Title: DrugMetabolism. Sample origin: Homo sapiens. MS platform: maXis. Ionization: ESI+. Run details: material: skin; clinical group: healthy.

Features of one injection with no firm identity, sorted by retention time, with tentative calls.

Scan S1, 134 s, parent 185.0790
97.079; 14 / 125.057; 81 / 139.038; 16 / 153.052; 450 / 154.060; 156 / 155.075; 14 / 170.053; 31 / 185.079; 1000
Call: Ion formula C9H13O4+; adduct and structure open.

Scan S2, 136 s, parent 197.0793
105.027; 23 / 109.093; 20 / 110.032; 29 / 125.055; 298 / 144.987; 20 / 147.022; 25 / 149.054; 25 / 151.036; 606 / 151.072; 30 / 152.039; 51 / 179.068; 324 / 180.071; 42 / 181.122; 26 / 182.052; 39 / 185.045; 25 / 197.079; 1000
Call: Ion formula C10H13O4+; adduct and structure open. A better scan would help confirm this.

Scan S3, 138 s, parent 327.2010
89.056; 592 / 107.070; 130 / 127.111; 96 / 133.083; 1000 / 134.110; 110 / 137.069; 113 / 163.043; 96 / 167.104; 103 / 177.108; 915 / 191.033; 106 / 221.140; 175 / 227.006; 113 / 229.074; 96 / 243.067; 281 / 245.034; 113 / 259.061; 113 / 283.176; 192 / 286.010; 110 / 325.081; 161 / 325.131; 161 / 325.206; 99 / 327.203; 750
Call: Ion formula C14H31O8+; adduct and structure open. Some main peaks are unassigned, so the spectrum may be mixed.

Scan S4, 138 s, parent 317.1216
91.034; 74 / 149.057; 1000 / 150.062; 96 / 151.067; 55 / 167.067; 69 / 170.057; 74 / 182.056; 180 / 184.072; 70 / 185.076; 55 / 192.073; 55 / 192.087; 66 / 194.054; 150 / 195.058; 55 / 197.080; 335 "C10H13O4+ (loss of C4H8O4)" / 209.079; 314 "C11H13O4+ (loss of C3H8O4)" / 210.079; 62 / 217.084; 66 "C13H13O3+ (loss of CH8O5)" / 220.072; 84 / 227.092; 120 "C11H15O5+ (loss of C3H6O3)" / 263.084; 96 / 281.100; 212 "C14H17O6+ (loss of 2 H2O)" / 299.112; 72 "C14H19O7+ (loss of H2O)"
Call: Ion C14H21O8+, likely [M+H]+ of C14H20O8; structure open. Confidence 0.85.

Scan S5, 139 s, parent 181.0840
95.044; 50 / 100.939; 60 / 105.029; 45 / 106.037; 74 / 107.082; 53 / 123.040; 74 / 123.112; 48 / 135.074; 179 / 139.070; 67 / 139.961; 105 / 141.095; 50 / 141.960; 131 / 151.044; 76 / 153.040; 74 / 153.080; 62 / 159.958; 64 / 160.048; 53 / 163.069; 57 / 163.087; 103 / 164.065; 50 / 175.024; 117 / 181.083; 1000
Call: Tentative composition C10H13O3+. A better scan would help confirm this.

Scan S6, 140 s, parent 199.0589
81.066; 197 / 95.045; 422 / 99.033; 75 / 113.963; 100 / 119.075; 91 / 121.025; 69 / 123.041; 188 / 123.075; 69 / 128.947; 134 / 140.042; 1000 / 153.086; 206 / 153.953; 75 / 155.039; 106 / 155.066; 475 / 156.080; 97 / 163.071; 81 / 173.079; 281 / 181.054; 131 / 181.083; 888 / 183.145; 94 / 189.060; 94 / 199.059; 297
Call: Ion formula C9H11O5+; adduct and structure open. A better scan would help confirm this. Some main peaks are unassigned, so the spectrum may be mixed.

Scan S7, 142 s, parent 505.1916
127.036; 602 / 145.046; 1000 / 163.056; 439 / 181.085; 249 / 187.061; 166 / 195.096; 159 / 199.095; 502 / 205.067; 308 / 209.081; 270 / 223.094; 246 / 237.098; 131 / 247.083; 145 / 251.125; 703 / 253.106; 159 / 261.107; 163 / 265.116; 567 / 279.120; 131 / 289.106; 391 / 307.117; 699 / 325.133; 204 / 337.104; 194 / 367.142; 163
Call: Tentative composition C22H33O13+. A better scan would help confirm this. Some main peaks are unassigned, so the spectrum may be mixed.

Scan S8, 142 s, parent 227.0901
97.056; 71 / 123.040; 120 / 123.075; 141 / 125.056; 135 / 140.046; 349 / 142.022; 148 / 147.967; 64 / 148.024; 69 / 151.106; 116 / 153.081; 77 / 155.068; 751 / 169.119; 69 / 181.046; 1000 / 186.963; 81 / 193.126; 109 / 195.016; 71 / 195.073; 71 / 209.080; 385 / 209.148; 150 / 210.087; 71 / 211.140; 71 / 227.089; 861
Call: Ion C11H15O5+, likely [M+H]+ of C11H14O5; structure open.

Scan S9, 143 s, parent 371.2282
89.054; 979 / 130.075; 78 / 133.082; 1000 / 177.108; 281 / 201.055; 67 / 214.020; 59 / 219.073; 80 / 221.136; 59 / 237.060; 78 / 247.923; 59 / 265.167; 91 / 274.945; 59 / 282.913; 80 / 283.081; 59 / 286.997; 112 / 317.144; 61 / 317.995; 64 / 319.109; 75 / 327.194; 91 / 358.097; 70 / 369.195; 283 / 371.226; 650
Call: Ion formula C16H35O9+; adduct and structure open. A better scan would help confirm this. Some main peaks are unassigned, so the spectrum may be mixed.

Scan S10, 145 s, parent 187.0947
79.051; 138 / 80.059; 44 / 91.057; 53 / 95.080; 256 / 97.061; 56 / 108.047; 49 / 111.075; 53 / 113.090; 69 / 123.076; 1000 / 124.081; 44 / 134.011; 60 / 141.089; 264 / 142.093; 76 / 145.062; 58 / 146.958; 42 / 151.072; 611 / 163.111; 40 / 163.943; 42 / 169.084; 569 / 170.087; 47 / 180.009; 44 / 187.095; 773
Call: Ion formula C9H15O4+; adduct and structure open. A better scan would help confirm this.

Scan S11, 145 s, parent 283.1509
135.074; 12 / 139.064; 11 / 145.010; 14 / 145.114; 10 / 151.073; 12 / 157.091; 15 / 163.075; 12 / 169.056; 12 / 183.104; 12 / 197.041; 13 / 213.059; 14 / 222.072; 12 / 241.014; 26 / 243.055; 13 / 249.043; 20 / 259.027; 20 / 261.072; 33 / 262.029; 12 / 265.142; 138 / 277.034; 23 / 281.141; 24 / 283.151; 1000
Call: Tentative composition C15H23O5+. A better scan would help confirm this.

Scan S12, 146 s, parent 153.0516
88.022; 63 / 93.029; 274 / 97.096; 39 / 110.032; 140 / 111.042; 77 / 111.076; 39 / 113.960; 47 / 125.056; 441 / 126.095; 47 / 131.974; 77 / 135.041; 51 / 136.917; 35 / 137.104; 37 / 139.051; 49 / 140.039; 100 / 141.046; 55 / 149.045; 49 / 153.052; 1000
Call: Tentative composition C6H10NaO3+. A better scan would help confirm this.

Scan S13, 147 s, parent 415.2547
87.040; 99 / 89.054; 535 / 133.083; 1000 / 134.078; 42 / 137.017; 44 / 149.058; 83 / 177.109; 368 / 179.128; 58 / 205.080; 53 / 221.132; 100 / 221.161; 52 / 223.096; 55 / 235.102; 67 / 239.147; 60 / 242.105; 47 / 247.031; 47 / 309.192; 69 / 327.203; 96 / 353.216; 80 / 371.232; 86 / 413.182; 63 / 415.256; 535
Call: Tentative composition C18H39O10+. Some main peaks are unassigned, so the spectrum may be mixed.

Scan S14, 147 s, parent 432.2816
89.055; 383 / 105.029; 58 / 133.083; 792 / 177.110; 268 "C8H17O4+" / 178.963; 69 / 180.045; 65 / 187.125; 65 / 226.117; 52 / 237.051; 67 / 242.099; 65 / 250.146; 52 / 257.056; 58 / 265.137; 50 / 288.093; 87 / 321.133; 52 / 330.115; 61 / 345.084; 58 / 347.106; 54 / 371.217; 76 / 394.099; 61 / 415.253; 1000 "C18H39O10+ (loss of NH3)" / 416.248; 143 "C17H38NO10+ (loss of CH4)"
Call: [M+NH4]+ of C18H38O10; best candidate, uncertain: Nonaethylene glycol, OCCOCCOCCOCCOCCOCCOCCOCCOCCO. This ion alone may not settle the call. Confidence 0.55.

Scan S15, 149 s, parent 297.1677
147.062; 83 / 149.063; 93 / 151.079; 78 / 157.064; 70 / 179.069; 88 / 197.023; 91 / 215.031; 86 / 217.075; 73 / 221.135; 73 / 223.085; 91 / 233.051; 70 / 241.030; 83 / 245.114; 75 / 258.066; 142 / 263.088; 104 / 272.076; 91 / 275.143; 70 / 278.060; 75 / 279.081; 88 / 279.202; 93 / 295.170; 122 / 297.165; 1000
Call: Tentative composition C14H26NaO5+. This spectrum alone may not be enough to confirm it.

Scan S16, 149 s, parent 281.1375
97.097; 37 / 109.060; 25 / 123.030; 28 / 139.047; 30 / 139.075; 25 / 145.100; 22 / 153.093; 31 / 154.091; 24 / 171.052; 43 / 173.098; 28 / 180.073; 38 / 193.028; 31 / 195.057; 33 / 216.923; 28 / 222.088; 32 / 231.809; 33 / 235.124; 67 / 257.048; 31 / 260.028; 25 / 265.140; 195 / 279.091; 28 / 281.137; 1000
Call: Tentative composition C15H21O5+. A better scan would help confirm this.

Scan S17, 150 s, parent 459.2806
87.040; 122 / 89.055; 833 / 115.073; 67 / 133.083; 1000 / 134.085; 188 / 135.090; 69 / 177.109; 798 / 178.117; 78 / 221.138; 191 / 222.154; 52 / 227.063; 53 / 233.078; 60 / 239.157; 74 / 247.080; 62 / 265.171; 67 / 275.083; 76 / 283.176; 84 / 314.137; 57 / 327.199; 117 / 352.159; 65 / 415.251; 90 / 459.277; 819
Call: Ion formula C20H43O11+; adduct and structure open. Some main peaks are unassigned, so the spectrum may be mixed.

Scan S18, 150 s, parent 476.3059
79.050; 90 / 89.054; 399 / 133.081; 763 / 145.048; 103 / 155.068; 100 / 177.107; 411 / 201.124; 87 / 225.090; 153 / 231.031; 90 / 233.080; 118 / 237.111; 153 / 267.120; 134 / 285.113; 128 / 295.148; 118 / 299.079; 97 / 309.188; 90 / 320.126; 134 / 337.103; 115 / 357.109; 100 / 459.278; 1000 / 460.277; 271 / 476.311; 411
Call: Tentative composition C20H46NO11+. A better scan would help confirm this.

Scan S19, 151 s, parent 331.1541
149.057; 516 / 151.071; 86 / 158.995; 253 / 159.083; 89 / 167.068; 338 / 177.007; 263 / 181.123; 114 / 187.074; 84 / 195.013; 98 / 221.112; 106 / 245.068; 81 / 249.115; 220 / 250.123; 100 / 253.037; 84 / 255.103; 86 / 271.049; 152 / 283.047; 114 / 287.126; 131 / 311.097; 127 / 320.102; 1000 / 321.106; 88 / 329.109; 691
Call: Ion formula C19H23O5+; adduct and structure open. A better scan would help confirm this. Some main peaks are unassigned, so the spectrum may be mixed.

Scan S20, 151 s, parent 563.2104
123.044; 48 "C7H7O2+" / 175.073; 36 "C11H11O2+" / 203.069; 42 "C12H11O3+" / 249.106; 54 / 281.098; 42 "C21H13O+" / 281.132; 147 "C22H17+" / 283.150; 46 "C22H19+" / 307.117; 58 "C16H19O6+" / 307.189; 39 "C18H27O4+" / 321.129; 53 "C17H21O6+" / 323.142; 49 / 337.104; 333 "C20H17O5+" / 338.109; 138 / 339.129; 36 "C13H23O10+" / 339.175; 36 / 353.101; 43 "C20H17O6+" / 355.191; 39 / 365.130; 54 / 387.136; 45 / 401.159; 36 "C22H25O7+ (loss of C6H10O5)" / 403.139; 44 "C21H23O8+ (loss of C7H12O4)" / 563.210; 1000 "C28H35O12+ (precursor)"
Call: Tentative composition C28H35O12+. A better scan would help confirm this. Confidence 0.80.

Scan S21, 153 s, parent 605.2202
219.100; 15 / 249.077; 14 "C13H13O5+" / 249.111; 26 "C14H17O4+" / 276.173; 12 / 293.127; 15 / 323.182; 12 / 329.107; 12 "C11H21O11+" / 337.107; 53 / 349.207; 12 / 352.203; 13 / 361.124; 12 / 365.125; 31 / 429.173; 16 / 517.114; 13 / 520.096; 12 / 590.201; 13 / 591.196; 13 / 602.212; 31 / 602.269; 14 / 602.723; 18 / 603.213; 18 / 605.220; 1000 "C28H38NaO13+ (precursor)"
Call: Tentatively Lyoniresinol 9'-glucoside, COc1cc(C2c3c(cc(OC)c(O)c3OC)CC(CO)C2COC2OC(CO)C(O)C(O)C2O)cc(OC)c1O or a related isomer (C28H38O13, [M+Na]+). A better scan would help confirm this. Confidence 0.54.
Possible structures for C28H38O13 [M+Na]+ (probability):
- Lyoniresinol 9'-glucoside, COc1cc(C2c3c(cc(OC)c(O)c3OC)CC(CO)C2COC2OC(CO)C(O)C(O)C2O)cc(OC)c1O: 0.54
- not listed: 0.46

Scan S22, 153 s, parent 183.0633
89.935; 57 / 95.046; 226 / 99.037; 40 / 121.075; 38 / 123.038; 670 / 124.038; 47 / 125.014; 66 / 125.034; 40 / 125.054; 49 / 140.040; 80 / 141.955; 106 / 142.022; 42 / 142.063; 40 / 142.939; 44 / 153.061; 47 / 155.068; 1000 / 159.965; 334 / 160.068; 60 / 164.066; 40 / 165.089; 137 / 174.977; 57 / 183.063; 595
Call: Tentative composition C9H11O4+. A better scan would help confirm this.
